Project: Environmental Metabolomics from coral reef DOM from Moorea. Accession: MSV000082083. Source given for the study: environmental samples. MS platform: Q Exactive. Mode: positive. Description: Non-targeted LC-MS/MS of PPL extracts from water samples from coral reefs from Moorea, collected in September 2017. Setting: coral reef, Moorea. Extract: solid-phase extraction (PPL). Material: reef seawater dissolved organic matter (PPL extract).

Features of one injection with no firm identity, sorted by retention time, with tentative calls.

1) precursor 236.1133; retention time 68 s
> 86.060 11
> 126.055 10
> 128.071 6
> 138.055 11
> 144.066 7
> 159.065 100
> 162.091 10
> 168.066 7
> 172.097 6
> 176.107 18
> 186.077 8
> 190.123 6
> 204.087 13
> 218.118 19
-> Ion formula probably C9H18NO6+.
Peak assignments: 86.060 C4H8NO+; 126.055 C6H8NO2+; 128.071 C6H10NO2+; 138.055 C7H8NO2+ (loss of C2H10O4); 144.066 C6H10NO3+ (loss of C3H8O3); 159.065 C7H11O4+ (loss of C2H7NO2); 168.066 C8H10NO3+ (loss of CH8O3); 172.097 C8H14NO3+ (loss of CH2O2 + H2O); 186.077 C8H12NO4+ (loss of CH6O2); 204.087 C8H14NO5+ (loss of CH4O)
Ranked candidates: triacetin, CC(=O)OCC(COC(C)=O)OC(C)=O as [M+NH4]+ (10%); Methyl 2-acetamido-2-deoxy-glucopyranoside, COC1OC(CO)C(O)C(O)C1NC(C)=O as [M+H]+ (4%); not listed (86%)

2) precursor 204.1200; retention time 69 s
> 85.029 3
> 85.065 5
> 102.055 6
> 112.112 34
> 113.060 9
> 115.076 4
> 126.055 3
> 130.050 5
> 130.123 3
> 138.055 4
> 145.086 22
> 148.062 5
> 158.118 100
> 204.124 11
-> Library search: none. Formula: undetermined.

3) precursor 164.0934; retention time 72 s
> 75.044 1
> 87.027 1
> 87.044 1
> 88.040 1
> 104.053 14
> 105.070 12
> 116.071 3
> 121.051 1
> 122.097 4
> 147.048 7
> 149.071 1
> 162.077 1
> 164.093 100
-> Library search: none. Formula: undetermined. Low-mass fragments fit 122.097 C8H12N+, 121.051 C5H5N4+, 116.071 C5H10NO2+, 105.070 C8H9+, 88.040 C3H6NO2+, 75.044 C3H7O2+.

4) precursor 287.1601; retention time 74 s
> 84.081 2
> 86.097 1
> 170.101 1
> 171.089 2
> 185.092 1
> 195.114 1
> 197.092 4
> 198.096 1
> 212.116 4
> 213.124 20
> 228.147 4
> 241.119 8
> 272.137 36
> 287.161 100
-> Ion C13H23N2O5+, likely [M+H]+ of C13H22N2O5; structure open.
Peak assignments: 84.081 C5H10N+; 197.092 C9H13N2O3+ (loss of C4H10O2); 212.116 C10H16N2O3+•; 213.124 C10H17N2O3+ (loss of C3H6O2); 241.119 C11H17N2O4+ (loss of C2H6O); 272.137 C12H20N2O5+•; 287.161 precursor

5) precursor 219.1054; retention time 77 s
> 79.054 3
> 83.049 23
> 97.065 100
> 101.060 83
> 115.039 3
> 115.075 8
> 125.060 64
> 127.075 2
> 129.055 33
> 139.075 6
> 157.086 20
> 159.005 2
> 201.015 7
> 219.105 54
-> Ion formula probably C10H19O3S+.
Peak assignments: 83.049 C5H7O+; 97.065 C6H9O+; 101.060 C5H9O2+; 115.075 C6H11O2+; 125.060 C7H9O2+ (loss of C3H10OS); 129.055 C6H9O3+ (loss of C4H10S); 139.075 C8H11O2+ (loss of C2H8OS); 157.086 C8H13O3+ (loss of C2H6S); 219.105 precursor

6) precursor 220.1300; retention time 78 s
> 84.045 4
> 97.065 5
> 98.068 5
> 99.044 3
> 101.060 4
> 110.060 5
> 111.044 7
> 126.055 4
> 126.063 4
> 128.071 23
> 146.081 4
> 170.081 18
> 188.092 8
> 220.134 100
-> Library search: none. Candidate ion formulas, none certain: C8H18N3O4+ (80% of fragment height). Top candidate: [M+H]+ of C8H17N3O4. If C8H18N3O4+: peaks explained: 146.081 C6H12NO3+, 128.071 C6H10NO2+, 126.055 C6H8NO2+, 111.044 C6H7O2+, 110.060 C6H8NO+, 101.060 C5H9O2+, 99.044 C5H7O2+, 97.065 C6H9O+, 84.045 C4H6NO+.

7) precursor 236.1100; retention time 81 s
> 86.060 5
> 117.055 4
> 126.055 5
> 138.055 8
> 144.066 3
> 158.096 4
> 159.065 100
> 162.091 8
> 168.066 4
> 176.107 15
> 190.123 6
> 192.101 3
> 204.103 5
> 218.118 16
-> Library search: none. Formula: undetermined. Low-mass fragments fit 86.060 C4H8NO+.

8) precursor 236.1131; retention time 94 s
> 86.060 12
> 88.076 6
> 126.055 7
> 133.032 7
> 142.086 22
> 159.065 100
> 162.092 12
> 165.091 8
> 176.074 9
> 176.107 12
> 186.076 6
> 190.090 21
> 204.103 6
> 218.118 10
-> Ion formula probably C9H18NO6+.
Peak assignments: 159.065 C7H11O4+ (loss of C2H7NO2); 186.076 C8H12NO4+ (loss of CH6O2)
